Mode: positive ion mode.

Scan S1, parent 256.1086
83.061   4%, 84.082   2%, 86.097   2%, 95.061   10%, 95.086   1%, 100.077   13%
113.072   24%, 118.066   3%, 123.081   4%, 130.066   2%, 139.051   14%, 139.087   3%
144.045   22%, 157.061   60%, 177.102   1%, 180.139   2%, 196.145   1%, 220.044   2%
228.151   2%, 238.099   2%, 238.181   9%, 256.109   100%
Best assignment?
Low-mass fragments fit 123.081 C8H11O+, 100.077 C5H10NO+, 95.061 C5H7N2+, 83.061 C4H7N2+. It comes off at 162 s.

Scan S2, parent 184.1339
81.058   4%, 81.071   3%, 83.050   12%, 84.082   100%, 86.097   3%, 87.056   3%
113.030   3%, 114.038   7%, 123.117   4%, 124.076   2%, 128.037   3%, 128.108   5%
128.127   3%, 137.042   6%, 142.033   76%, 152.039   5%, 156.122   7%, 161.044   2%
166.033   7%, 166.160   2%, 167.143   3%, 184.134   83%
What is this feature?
C10H18NO2+; most likely C10H17NO2 as [M+H]+. No structure assigned. (p = 0.84). It comes off at 156 s.
Peak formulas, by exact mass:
- 83.050 C5H7O+
- 84.082 C5H10N+
- 123.117 C9H15+ (CH3NO2 lost)
- 128.108 C7H14NO+ (C3H4O lost)
- 184.134 precursor

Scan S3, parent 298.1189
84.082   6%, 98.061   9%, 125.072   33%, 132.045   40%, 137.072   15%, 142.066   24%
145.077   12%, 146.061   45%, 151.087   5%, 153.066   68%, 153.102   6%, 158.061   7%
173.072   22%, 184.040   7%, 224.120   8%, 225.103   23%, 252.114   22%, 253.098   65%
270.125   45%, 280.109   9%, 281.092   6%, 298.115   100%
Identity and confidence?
Precursor loses H2O to 280.109, CO to 270.125, CH3NO to 253.098, CH2O2 to 252.114. Formula candidates: C16H16N3O3+ 0.88. The first would be C16H15N3O3 as [M+H]+. If C16H16N3O3+: main product ions: 280.109 C16H14N3O2+, 270.125 C15H16N3O2+, 253.098 C15H13N2O2+, 252.114 C15H14N3O+, 225.103 C14H13N2O+, 224.120 C14H14N3+, 184.040 C11H6NO2+, 173.072 C10H9N2O+, 158.061 C10H8NO+, 153.066 C7H9N2O2+, 151.087 C8H11N2O+, 146.061 C9H8NO+, 145.077 C9H9N2+, 142.066 C10H8N+, 137.072 C7H9N2O+, 132.045 C8H6NO+, 125.072 C6H9N2O+, 98.061 C5H8NO+, 84.082 C5H10N+. It comes off at 157 s.

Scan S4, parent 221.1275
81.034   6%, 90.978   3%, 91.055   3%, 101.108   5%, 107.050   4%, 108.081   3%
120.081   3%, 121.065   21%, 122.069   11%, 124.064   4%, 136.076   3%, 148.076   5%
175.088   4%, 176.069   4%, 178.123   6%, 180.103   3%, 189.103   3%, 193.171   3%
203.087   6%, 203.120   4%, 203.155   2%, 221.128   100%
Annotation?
Precursor loses C2H7N to 176.069. Low-mass fragments fit 136.076 C8H10NO+, 121.065 C8H9O+, 120.081 C8H10N+, 108.081 C7H10N+, 107.050 C7H7O+, 101.108 C5H13N2+, 81.034 C5H5O+. Commonly read as 136.076 (tyrosine immonium), though other structures fit. It comes off at 157 s.

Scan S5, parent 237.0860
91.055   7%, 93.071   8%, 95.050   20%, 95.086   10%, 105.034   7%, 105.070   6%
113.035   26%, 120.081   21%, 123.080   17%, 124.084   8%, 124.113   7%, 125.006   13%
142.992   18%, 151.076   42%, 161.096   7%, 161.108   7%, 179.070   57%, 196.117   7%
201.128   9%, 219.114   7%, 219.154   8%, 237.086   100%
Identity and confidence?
Low-mass fragments fit 161.108 C10H13N2+, 120.081 C8H10N+, 113.035 C4H5N2O2+, 105.070 C8H9+, 95.086 C7H11+, 95.050 C6H7O+, 93.071 C7H9+, 91.055 C7H7+. Commonly read as 120.081 (phenylalanine immonium), though other structures fit. It comes off at 157 s.

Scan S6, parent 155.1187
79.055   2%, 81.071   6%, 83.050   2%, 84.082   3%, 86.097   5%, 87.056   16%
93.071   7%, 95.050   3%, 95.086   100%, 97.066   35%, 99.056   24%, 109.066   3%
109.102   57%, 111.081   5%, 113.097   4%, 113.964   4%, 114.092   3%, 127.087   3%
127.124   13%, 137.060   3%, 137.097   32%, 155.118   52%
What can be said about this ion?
C8H15N2O+; most likely C8H14N2O as [M+H]+. No structure assigned. (p = 0.73). It comes off at 160 s.
Peak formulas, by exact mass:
- 81.071 C6H9+ (C2H6N2O lost)
- 86.097 C5H12N+ (C3H3NO lost)
- 87.056 C3H7N2O+ (C5H8 lost)
- 93.071 C7H9+ (CH6N2O lost)
- 95.086 C7H11+ (CH4N2O lost)
- 97.066 C6H9O+ (C2H6N2 lost)
- 99.056 C4H7N2O+ (C4H8 lost)
- 111.081 C7H11O+ (CH4N2 lost)
- 127.124 C7H15N2+ (CO lost)
- 155.118 precursor

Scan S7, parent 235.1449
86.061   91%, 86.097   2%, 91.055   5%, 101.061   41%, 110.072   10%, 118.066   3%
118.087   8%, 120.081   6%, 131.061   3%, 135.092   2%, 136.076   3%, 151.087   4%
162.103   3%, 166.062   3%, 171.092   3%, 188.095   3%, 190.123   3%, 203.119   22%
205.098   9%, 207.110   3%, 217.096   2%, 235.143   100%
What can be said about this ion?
Precursor loses CH4O to 203.119. Formula candidates: C13H19N2O2+ 0.55. The first would be C13H18N2O2 as [M+H]+. If C13H19N2O2+: main product ions: 205.098 C11H13N2O2+, 203.119 C12H15N2O+, 151.087 C8H11N2O+, 120.081 C8H10N+, 118.087 C5H12NO2+, 101.061 C5H9O2+, 91.055 C7H7+, 86.061 C4H8NO+. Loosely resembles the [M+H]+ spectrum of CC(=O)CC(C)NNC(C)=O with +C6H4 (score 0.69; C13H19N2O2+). It comes off at 163 s.

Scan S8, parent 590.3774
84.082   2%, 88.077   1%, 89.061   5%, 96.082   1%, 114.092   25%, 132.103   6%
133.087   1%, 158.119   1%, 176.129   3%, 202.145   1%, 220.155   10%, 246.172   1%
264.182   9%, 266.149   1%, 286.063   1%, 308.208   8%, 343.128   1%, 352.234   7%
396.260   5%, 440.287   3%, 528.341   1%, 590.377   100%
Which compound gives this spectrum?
Ion formula probably C26H56NO13+. (p = 0.53). It comes off at 164 s.
Candidates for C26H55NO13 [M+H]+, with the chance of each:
- OCCOCCOCCOCCOCCOCCNCCOCCOCCOCCOCCOCCOCCO 6%
- NCCOCCOCCOCCOCCOCCOCCOCCOCCOCCOCCOCCOCCO 5%
- something else 89%
Peak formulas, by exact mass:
- 84.082 C5H10N+
- 88.077 C4H10NO+
- 89.061 C4H9O2+
- 114.092 C6H12NO+
- 132.103 C6H14NO2+
- 176.129 C8H18NO3+
- 220.155 C10H22NO4+
- 264.182 C12H26NO5+
- 308.208 C14H30NO6+
- 352.234 C16H34NO7+
- 396.260 C18H38NO8+
- 440.287 C20H42NO9+
- 590.377 precursor

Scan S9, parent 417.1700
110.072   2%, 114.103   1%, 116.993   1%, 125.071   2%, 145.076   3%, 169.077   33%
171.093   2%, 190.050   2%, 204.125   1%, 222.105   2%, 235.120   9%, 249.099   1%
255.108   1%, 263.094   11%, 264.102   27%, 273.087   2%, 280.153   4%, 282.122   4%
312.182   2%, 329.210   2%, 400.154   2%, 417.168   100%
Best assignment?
Low-mass fragments fit 171.093 C11H11N2+, 145.076 C9H9N2+, 110.072 C5H8N3+. It comes off at 165 s.

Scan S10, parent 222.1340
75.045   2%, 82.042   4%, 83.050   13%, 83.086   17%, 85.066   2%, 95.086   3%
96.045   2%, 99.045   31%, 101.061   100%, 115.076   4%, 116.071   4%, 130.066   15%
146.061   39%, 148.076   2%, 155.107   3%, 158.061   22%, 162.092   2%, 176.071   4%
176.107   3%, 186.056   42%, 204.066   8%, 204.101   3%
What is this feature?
Low-mass fragments fit 101.061 C5H9O2+, 83.086 C6H11+. It comes off at 160 s.

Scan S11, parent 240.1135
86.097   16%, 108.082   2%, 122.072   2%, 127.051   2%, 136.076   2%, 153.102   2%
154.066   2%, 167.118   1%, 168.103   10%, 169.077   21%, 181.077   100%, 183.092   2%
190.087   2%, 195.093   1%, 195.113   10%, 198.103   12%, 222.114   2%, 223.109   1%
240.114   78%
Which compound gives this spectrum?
Precursor loses C2H2O to 198.103. Low-mass fragments fit 86.097 C5H12N+. Commonly read as 86.097 (leucine or isoleucine immonium), though other structures fit. Formula candidates: C14H14N3O+ 0.34. It comes off at 164 s.

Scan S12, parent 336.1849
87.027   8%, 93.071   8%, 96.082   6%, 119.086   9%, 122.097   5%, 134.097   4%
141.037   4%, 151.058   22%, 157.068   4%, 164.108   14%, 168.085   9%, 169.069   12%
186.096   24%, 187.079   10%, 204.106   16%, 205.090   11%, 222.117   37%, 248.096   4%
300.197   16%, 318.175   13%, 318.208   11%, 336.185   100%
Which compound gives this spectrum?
Ion formula probably C15H30NO5S+. (p = 0.65). It comes off at 158 s.
Peak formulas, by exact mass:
- 87.027 C4H7S+
- 93.071 C7H9+
- 96.082 C6H10N+
- 119.086 C9H11+
- 122.097 C8H12N+
- 134.097 C9H12N+
- 141.037 C7H9OS+
- 151.058 C9H11S+
- 157.068 C8H13OS+
- 164.108 C10H14NO+
- 168.085 C9H14NS+
- 169.069 C9H13OS+
- 186.096 C9H16NOS+
- 187.079 C9H15O2S+
- 204.106 C9H18NO2S+
- 205.090 C9H17O3S+
- 222.117 C9H20NO3S+
- 248.096 C10H18NO4S+ (C5H12O lost)
- 318.175 C15H28NO4S+ (H2O lost)
- 336.185 precursor

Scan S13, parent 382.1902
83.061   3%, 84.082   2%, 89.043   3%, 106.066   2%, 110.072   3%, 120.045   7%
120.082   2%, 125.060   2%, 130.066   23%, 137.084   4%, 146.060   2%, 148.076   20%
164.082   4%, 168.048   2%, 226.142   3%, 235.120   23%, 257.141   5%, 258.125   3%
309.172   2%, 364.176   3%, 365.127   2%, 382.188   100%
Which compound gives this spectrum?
Low-mass fragments fit 130.066 C9H8N+, 125.060 C7H9O2+, 120.082 C8H10N+, 110.072 C5H8N3+, 106.066 C7H8N+, 84.082 C5H10N+, 83.061 C4H7N2+. Commonly read as 130.066 (indole methylene), though other structures fit. It comes off at 164 s.

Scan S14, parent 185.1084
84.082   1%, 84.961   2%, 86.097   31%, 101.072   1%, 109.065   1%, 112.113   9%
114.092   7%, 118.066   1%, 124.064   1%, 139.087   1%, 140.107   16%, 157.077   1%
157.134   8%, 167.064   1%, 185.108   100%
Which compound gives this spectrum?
Ion formula probably C12H13N2+. It comes off at 159 s.

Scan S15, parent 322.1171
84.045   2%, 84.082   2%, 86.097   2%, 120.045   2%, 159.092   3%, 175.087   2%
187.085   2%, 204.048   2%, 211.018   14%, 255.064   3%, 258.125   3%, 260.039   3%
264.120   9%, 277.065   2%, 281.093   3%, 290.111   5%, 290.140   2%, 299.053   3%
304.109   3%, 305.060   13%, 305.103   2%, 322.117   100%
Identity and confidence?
Ion formula C16H17N3NaO3+; adduct and structure open. Another ion of the same compound would help confirm this. It comes off at 167 s.

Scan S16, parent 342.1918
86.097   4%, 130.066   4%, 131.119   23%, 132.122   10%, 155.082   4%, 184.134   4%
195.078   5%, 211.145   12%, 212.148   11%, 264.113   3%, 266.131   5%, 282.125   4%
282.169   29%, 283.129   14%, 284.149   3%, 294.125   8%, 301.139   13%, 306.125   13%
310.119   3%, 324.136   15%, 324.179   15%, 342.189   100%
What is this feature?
Low-mass fragments fit 155.082 C7H11N2O2+, 131.119 C6H15N2O+, 130.066 C9H8N+, 86.097 C5H12N+. It comes off at 167 s.

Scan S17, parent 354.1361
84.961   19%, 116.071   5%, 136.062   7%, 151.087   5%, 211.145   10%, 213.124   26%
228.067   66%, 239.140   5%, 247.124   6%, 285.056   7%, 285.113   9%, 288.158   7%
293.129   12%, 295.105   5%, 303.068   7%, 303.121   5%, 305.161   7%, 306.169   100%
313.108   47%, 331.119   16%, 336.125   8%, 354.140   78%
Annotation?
Low-mass fragments fit 136.062 C5H6N5+, 116.071 C5H10NO2+. It comes off at 167 s.

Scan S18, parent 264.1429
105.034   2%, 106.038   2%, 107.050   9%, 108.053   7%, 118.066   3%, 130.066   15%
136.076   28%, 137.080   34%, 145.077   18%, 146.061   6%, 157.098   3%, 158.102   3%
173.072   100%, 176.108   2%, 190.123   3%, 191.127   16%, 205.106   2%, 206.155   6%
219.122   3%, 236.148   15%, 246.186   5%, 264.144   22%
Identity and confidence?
Precursor loses CO to 236.148. Low-mass fragments fit 136.076 C8H10NO+, 130.066 C9H8N+, 107.050 C7H7O+. Commonly read as 136.076 (tyrosine immonium), 130.066 (indole methylene), though other structures fit. It comes off at 162 s.

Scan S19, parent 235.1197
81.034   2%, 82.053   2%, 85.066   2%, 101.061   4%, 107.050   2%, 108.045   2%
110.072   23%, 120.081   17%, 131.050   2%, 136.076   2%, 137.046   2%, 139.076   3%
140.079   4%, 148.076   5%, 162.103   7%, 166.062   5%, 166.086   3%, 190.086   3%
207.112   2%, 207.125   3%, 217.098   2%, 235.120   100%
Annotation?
Tentatively Cyclo(his-pro), O=C1C(Cc2cnc[nH]2)N=C(O)C2CCCN12 (C11H14N4O2, [M+H]+). (p = 0.61). It comes off at 167 s.
Candidates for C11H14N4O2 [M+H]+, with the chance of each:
- Cyclo(his-pro), O=C1C(Cc2cnc[nH]2)N=C(O)C2CCCN12 61%
- something else 39%
Peak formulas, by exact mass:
- 81.034 C5H5O+
- 85.066 C5H9O+
- 101.061 C5H9O2+
- 107.050 C7H7O+
- 108.045 C6H6NO+
- 110.072 C5H8N3+
- 120.081 C8H10N+
- 131.050 C9H7O+
- 136.076 C8H10NO+ (C3H5N3O lost)
- 137.046 C5H5N4O+ (C6H10O lost)
- 139.076 C8H11O2+ (C3H4N4 lost)
- 148.076 C9H10NO+ (C2H5N3O lost)
- 162.103 C9H12N3+ (C2H3NO2 lost)
- 166.062 C7H8N3O2+ (C4H7N lost)
- 166.086 C9H12NO2+ (C2H3N3 lost)
- 190.086 C9H10N4O+•
- 207.125 C10H15N4O+ (CO lost)
- 235.120 precursor

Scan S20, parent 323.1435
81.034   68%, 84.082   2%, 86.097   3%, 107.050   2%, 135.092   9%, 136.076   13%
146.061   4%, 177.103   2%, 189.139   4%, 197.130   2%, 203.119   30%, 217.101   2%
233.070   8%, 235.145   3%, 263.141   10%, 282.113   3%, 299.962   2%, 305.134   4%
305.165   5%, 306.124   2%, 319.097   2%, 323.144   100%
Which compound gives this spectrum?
C16H23N2O3S+; most likely C16H22N2O3S as [M+H]+. No structure assigned. (p = 0.83). It comes off at 161 s.
Peak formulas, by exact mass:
- 81.034 C5H5O+
- 86.097 C5H12N+
- 135.092 C8H11N2+
- 136.076 C8H10NO+
- 146.061 C9H8NO+
- 189.139 C12H17N2+
- 203.119 C12H15N2O+
- 235.145 C13H19N2O2+ (C3H4OS lost)
- 305.134 C16H21N2O2S+ (H2O lost)
- 323.144 precursor

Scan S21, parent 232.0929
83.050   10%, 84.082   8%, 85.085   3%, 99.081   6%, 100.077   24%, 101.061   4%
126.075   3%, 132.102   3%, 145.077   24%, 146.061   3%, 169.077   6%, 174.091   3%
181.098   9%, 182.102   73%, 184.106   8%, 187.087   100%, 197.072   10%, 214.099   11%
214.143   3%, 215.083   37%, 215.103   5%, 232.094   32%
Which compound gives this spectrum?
Low-mass fragments fit 100.077 C5H10NO+. It comes off at 159 s.

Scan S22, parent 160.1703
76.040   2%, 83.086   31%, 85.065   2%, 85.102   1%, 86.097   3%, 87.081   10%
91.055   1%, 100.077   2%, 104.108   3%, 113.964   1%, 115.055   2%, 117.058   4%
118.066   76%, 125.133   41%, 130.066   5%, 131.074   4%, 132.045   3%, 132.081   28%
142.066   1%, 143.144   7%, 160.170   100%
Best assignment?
Ion formula probably C9H22NO+. It comes off at 161 s.

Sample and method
Organisms in the study include: Epicoccum, Bacillus
MS platform: Q Exactive
Preparation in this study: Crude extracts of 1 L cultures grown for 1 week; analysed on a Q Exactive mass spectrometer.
Material: crude extract of culture
Time: 1 week
Study: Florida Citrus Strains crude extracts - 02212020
